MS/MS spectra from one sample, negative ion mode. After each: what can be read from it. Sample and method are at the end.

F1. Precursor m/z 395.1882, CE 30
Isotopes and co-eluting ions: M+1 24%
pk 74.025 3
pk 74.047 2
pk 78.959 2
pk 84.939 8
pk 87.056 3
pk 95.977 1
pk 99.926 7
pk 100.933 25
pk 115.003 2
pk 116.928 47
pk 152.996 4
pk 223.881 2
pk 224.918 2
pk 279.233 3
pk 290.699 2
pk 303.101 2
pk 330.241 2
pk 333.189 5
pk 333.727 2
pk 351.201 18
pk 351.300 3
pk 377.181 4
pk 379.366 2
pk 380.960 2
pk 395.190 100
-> No confident formula. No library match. RT = 373 s

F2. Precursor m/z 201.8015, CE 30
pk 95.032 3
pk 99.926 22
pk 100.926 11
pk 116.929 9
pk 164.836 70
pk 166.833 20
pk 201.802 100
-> Likely inorganic or metal-containing ion. (p = 0.80). RT = 374 s

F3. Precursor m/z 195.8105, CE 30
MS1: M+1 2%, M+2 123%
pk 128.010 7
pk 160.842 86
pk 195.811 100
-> Likely inorganic or metal-containing ion. A better scan would help confirm this. (p = 0.78). RT = 374 s

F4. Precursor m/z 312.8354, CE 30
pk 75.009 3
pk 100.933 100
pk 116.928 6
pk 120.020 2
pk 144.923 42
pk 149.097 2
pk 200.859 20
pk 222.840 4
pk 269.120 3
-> Likely inorganic or metal-containing ion. (p = 0.80). RT = 374 s

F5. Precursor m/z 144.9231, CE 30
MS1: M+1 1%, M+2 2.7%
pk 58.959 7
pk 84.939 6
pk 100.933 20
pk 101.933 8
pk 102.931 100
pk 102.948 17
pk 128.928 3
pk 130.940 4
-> Likely inorganic or metal-containing ion. (p = 0.80). RT = 374 s

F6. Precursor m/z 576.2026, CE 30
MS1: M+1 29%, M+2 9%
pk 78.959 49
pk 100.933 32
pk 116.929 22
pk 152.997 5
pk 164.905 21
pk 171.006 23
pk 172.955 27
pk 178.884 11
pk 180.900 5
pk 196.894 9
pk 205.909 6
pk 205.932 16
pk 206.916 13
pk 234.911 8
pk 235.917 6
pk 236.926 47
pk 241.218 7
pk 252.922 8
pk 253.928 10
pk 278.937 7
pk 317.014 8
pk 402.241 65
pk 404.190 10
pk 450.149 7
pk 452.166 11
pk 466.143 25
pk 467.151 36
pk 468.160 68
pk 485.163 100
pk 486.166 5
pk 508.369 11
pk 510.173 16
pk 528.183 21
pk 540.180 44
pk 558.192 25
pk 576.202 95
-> Mass differences fit H2O to 558.192, 2 H2O to 540.180. Candidate ion formulas, none certain: C25H39NO10PS- (69% of fragment height). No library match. RT = 375 s

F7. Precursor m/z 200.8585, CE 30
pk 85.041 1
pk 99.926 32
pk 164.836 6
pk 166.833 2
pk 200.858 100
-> Likely inorganic or metal-containing ion. (p = 0.80). RT = 375 s

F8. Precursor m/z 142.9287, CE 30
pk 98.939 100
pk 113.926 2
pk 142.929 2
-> Likely inorganic or metal-containing ion. A better scan would help confirm this. (p = 0.78). RT = 375 s

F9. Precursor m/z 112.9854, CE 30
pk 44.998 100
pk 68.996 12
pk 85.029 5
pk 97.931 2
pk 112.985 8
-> Ion formula C2F3O2-; adduct and structure open. Much of the strong signal is not assigned to this ion. RT = 376 s

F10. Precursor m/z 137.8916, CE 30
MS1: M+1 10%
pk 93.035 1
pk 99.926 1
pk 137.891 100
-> Likely inorganic or metal-containing ion. A better scan would help confirm this. (p = 0.78). RT = 376 s

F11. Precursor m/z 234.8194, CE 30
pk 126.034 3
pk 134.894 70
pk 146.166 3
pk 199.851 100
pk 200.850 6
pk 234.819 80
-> Likely inorganic or metal-containing ion. (p = 0.80). RT = 376 s

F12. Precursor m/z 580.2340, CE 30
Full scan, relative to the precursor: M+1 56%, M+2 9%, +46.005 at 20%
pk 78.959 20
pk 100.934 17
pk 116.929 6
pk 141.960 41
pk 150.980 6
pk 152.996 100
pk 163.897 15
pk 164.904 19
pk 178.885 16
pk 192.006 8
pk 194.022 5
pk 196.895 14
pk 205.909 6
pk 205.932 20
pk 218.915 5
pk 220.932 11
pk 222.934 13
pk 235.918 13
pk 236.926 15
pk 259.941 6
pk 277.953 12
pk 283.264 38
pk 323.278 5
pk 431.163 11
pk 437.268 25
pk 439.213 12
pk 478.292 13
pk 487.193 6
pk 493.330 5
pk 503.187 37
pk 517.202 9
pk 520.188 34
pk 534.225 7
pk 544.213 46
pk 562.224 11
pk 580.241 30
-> Mass differences fit H2O to 562.224, 2 H2O to 544.213. No confident formula. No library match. RT = 377 s

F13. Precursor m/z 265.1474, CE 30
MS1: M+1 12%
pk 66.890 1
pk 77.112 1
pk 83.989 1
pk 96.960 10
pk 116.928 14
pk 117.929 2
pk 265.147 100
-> Best ion formula, uncertain: C12H25O4S-. RT = 377 s

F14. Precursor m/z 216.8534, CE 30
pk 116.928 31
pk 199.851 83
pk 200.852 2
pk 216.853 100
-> Likely inorganic or metal-containing ion. (p = 0.80). RT = 377 s

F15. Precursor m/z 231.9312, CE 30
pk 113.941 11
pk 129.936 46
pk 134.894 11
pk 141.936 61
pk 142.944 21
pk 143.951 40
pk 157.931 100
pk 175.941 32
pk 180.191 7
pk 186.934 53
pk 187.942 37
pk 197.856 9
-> Likely inorganic or metal-containing ion. (p = 0.80). RT = 377 s

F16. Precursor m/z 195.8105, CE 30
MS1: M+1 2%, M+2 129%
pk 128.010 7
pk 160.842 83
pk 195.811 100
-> Likely inorganic or metal-containing ion. A better scan would help confirm this. (p = 0.78). RT = 378 s

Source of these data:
Source: Mus musculus
Instrument: Thermo Orbitrap Exploris 120
Material: ileal contents
Treatment: sodium fluoride (gavage)
Time: 8 weeks
Strain: C57BL/6J
Extract: 80% methanol-water
Dose: 12 mg/kg
Data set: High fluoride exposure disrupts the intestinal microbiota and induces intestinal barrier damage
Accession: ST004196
